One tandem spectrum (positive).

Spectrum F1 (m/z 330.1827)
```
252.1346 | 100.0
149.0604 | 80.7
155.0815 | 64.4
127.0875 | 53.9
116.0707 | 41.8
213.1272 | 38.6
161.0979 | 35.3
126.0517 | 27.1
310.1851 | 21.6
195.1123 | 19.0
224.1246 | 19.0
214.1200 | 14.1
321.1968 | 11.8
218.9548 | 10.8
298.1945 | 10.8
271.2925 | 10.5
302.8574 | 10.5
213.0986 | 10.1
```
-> Losses from the precursor: C6H6 to 252.1346. Fragments with one fitting formula: 127.0875 C6H11N2O+, 116.0707 C5H10NO2+. Formula: undetermined. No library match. Retention time: 1.8 min.

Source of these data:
Species: Homo sapiens
Instrument: impact
Study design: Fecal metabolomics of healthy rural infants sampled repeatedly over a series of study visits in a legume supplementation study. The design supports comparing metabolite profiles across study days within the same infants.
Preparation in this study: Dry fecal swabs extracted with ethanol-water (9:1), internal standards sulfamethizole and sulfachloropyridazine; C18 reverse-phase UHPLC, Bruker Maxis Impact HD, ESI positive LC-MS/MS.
Extract: ethanol-water (9:1)
Clinical group: healthy
Method: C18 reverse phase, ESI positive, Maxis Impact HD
Time: day 18
Material: feces
Data set: Malawi Legume Study
Keywords: Stool, metabolomics
